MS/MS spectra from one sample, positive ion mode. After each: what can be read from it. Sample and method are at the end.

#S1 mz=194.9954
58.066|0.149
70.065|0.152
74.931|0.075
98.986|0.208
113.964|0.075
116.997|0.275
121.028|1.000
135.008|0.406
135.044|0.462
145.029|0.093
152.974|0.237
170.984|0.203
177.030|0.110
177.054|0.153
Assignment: Reads as calcium adduct ion (CaC2H8N4O2Cl+). (p = 0.63). Observed at 3.2 min.

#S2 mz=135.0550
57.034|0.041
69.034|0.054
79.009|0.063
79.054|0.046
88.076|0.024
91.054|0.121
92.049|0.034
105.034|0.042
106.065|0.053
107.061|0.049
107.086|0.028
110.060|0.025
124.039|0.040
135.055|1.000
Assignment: The ion is C7H7N2O+. Observed at 3.2 min.

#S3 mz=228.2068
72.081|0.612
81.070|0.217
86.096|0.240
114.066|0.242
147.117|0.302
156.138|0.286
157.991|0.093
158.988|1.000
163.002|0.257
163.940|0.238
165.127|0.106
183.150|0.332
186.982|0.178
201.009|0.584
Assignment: Tentative composition C12H26N3O+. The call may need more than this one scan. Observed at 3.2 min.

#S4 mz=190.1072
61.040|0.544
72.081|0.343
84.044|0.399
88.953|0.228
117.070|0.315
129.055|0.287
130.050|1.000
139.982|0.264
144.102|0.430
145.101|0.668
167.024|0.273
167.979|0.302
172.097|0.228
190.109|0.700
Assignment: Losses from the precursor: H2O to 172.097, CH2O2 to 144.102. Fragments with one fitting formula: 172.097 C8H14NO3+, 144.102 C7H14NO2+, 130.050 C5H8NO3+, 129.055 C6H9O3+, 84.044 C4H6NO+, 72.081 C4H10N+. No formula scored well. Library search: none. Observed at 3.2 min.

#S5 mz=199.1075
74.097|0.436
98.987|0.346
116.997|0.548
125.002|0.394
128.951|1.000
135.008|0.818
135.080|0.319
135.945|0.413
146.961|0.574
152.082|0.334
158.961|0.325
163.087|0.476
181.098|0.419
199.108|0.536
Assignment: The ion is C9H15N2O3+. This ion alone may not settle the call. Some main peaks are unassigned, so the spectrum may be mixed. Observed at 3.2 min.

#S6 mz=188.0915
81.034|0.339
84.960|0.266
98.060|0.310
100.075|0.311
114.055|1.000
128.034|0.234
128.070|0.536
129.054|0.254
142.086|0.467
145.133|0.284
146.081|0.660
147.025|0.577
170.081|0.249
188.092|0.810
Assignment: Likely formula C8H13NO4 ([M+H]+, ion C8H14NO4+). (p = 0.78). Observed at 3.3 min.
Fragment ions: m/z 81.034 C5H5O+; m/z 98.060 C5H8NO+ (loss of C3H6O3); m/z 100.075 C5H10NO+ (loss of C3H4O3); m/z 114.055 C5H8NO2+ (loss of C3H6O2); m/z 128.034 C5H6NO3+ (loss of C3H8O); m/z 128.070 C6H10NO2+ (loss of C2H4O2); m/z 129.054 C6H9O3+ (loss of C2H5NO); m/z 142.086 C7H12NO2+ (loss of CH2O2); m/z 146.081 C6H12NO3+ (loss of C2H2O); m/z 170.081 C8H12NO3+ (loss of H2O); m/z 188.092 C8H14NO4+ (precursor)

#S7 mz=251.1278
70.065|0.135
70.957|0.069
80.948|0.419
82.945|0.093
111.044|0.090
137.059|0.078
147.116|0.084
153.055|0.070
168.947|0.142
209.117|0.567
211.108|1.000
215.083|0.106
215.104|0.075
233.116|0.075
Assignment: Losses from the precursor: C2H2O to 209.117. Fragments with one fitting formula: 153.055 C8H9O3+, 147.116 C11H15+, 111.044 C6H7O2+, 70.065 C4H8N+. No formula scored well. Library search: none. Observed at 3.4 min.

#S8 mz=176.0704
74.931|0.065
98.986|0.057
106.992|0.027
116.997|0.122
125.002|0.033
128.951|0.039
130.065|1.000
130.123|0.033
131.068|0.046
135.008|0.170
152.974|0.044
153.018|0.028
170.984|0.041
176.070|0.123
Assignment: Tentatively Indole-3-acetic acid, O=C(O)Cc1c[nH]c2ccccc12 (C10H9NO2, [M+H]+). (p = 0.57). Observed at 3.4 min.
Fragment ions: m/z 130.065 C9H8N+ (loss of CH2O2); m/z 176.070 C10H10NO2+ (precursor)
Possible structures for C10H9NO2 [M+H]+ (probability): 57% Indole-3-acetic acid, O=C(O)Cc1c[nH]c2ccccc12; 43% none of these

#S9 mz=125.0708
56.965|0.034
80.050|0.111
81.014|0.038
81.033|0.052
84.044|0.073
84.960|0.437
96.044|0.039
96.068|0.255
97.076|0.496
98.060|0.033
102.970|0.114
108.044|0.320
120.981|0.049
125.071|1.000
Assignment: Likely formula C6H8N2O ([M+H]+, ion C6H9N2O+). (p = 0.81). Observed at 3.5 min.
Fragment ions: m/z 80.050 C5H6N+ (loss of CH3NO); m/z 81.033 C5H5O+ (loss of CH4N2); m/z 84.044 C4H6NO+ (loss of C2H3N); m/z 96.044 C5H6NO+ (loss of CH3N); m/z 97.076 C5H9N2+ (loss of CO); m/z 98.060 C5H8NO+ (loss of HCN); m/z 108.044 C6H6NO+ (loss of NH3); m/z 125.071 C6H9N2O+ (precursor)

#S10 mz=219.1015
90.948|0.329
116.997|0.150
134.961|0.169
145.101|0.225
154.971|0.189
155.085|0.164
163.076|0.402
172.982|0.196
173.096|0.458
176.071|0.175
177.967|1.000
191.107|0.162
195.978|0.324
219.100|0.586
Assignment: The ion is C13H15O3+. Observed at 3.5 min.

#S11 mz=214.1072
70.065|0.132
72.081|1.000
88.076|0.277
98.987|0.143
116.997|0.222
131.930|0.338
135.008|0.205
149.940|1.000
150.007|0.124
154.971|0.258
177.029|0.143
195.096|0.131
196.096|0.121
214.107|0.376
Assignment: Tentative composition C10H16NO4+. The call may need more than this one scan. Observed at 3.5 min.

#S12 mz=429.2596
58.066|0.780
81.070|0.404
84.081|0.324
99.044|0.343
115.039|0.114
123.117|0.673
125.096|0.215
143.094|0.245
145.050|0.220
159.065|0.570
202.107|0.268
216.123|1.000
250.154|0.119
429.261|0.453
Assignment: Fragments with one fitting formula: 159.065 C7H11O4+, 145.050 C6H9O4+, 125.096 C8H13O+, 123.117 C9H15+, 115.039 C5H7O3+, 99.044 C5H7O2+, 84.081 C5H10N+, 81.070 C6H9+, 58.066 C3H8N+. Ranked ion formulas (unconfirmed): C21H37N2O7+ (89% of fragment height). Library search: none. Observed at 3.6 min.

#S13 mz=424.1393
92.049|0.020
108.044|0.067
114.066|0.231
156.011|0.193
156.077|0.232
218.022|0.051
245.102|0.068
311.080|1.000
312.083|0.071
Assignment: Fragments with one fitting formula: 156.077 C6H10N3O2+, 114.066 C4H8N3O+, 108.044 C6H6NO+. No formula scored well. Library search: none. Observed at 3.6 min.

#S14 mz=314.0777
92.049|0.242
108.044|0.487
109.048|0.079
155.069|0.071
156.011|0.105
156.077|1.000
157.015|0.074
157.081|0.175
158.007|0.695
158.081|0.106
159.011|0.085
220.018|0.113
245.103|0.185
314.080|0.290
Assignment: Fragments with one fitting formula: 158.081 C7H12NO3+, 156.077 C6H10N3O2+, 108.044 C6H6NO+, 92.049 C6H6N+. No formula scored well. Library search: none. Observed at 3.6 min.

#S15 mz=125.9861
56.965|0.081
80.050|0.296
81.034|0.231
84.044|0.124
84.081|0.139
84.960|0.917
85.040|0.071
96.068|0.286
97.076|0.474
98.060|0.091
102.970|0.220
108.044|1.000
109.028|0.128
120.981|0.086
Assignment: No formula scored well. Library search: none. Observed at 3.7 min.

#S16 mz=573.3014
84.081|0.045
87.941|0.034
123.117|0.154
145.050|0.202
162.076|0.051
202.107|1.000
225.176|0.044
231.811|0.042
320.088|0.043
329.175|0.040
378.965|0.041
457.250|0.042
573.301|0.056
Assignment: Fragments with one fitting formula: 162.076 C6H12NO4+, 145.050 C6H9O4+, 123.117 C9H15+. No formula scored well. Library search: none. Observed at 3.7 min.

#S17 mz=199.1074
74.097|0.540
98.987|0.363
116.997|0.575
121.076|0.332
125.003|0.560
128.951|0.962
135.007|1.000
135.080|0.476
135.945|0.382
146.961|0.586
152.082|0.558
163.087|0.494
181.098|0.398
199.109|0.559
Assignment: Tentative composition C9H15N2O3+. This ion alone may not settle the call. Some main peaks are unassigned, so the spectrum may be mixed. Observed at 3.8 min.

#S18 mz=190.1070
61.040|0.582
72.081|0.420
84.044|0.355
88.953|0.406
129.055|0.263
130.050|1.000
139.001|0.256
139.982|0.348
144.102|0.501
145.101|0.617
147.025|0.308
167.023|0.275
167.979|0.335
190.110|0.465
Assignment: The ion is C8H16NO4+. Some main peaks are unassigned, so the spectrum may be mixed. Observed at 3.9 min.

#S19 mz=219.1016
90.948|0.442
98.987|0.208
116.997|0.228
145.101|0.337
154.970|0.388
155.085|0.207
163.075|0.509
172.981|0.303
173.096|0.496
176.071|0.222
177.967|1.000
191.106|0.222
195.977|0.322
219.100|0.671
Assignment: The ion is C13H15O3+. Some main peaks are unassigned, so the spectrum may be mixed. Observed at 4.0 min.

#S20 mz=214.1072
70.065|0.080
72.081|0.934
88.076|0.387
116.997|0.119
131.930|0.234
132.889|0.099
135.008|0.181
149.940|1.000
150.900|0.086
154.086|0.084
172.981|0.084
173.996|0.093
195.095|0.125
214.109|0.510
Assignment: Fragments with one fitting formula: 154.086 C8H12NO2+, 88.076 C4H10NO+, 72.081 C4H10N+, 70.065 C4H8N+. No formula scored well. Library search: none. Observed at 4.1 min.

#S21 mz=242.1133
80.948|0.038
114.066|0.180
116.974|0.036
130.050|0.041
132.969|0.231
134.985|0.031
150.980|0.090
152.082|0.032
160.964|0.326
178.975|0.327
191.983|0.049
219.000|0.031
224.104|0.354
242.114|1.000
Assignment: Losses from the precursor: H2O to 224.104. Fragments with one fitting formula: 130.050 C5H8NO3+, 114.066 C4H8N3O+. No formula scored well. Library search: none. Observed at 4.1 min.

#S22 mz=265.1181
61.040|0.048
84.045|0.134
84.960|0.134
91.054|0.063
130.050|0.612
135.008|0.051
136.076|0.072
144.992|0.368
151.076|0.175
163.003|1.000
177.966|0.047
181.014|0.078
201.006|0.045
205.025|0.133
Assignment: Likely Phenylacetylglutamine, NC(=O)CCC(NC(=O)Cc1ccccc1)C(=O)O (C13H16N2O4, [M+H]+). Likely class: Carboxylic acids and derivatives. (p = 0.89). Observed at 4.1 min.
Fragment ions: m/z 84.045 C4H6NO+; m/z 91.054 C7H7+ benzyl/tropylium; m/z 130.050 C5H8NO3+ (piece *C(CCC(N)=O)C(=O)O); m/z 136.076 C8H10NO+ (piece *NC(=O)Cc1ccccc1); m/z 151.076 C9H11O2+
Possible structures for C13H16N2O4 [M+H]+ (probability): 89% Phenylacetylglutamine, NC(=O)CCC(NC(=O)Cc1ccccc1)C(=O)O; 11% none of these

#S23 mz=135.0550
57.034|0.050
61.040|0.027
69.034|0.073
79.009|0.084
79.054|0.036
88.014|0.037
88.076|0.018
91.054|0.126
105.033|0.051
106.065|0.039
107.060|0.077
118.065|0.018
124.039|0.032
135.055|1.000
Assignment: Tentative composition C7H7N2O+. Observed at 4.2 min.

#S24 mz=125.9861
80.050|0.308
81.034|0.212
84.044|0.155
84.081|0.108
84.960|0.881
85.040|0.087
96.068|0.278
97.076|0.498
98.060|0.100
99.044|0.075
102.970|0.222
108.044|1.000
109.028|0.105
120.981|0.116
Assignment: No formula scored well. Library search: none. Observed at 4.3 min.

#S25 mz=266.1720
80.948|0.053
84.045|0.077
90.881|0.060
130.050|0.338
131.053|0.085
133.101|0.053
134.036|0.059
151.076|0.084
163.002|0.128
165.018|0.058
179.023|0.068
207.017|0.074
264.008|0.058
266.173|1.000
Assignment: The ion is C13H25NNaO3+. This ion alone may not settle the call. Observed at 4.4 min.

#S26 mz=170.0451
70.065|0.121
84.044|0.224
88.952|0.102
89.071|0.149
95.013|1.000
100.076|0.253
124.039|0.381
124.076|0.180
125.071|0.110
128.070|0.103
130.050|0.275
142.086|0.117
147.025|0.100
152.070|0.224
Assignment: Likely N-(2-furoyl)glycine, O=C(O)CNC(=O)c1ccco1 or a close isomer (C7H7NO4, [M+H]+). (p = 0.75). Observed at 4.4 min.
Fragment ions: m/z 70.065 C4H8N+ (loss of C3O4); m/z 84.044 C4H6NO+ (loss of C3H2O3); m/z 95.013 C5H3O2+ (loss of C2H5NO2); m/z 124.039 C6H6NO2+ (loss of CH2O2)
Possible structures for C7H7NO4 [M+H]+ (probability): 25% N-(2-furoyl)glycine, O=C(O)CNC(=O)c1ccco1; 75% none of these

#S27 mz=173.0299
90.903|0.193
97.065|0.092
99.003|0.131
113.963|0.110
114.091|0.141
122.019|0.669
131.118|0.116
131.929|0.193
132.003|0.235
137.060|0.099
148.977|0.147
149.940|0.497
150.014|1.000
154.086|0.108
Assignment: No formula scored well. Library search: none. Observed at 4.4 min.

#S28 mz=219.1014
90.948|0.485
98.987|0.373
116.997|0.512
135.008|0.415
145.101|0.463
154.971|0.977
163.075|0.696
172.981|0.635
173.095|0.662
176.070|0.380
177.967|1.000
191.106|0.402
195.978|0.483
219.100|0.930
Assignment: The ion is C13H15O3+. Some main peaks are unassigned, so the spectrum may be mixed. Observed at 4.5 min.

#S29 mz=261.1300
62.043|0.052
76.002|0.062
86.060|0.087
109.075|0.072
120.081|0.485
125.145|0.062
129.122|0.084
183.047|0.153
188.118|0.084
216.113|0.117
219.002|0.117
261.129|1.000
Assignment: No formula scored well. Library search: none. Observed at 4.6 min.

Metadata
Mass spectrometer: Q Exactive
This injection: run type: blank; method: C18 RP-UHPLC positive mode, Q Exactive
Data set: SEED Grants - - Urine
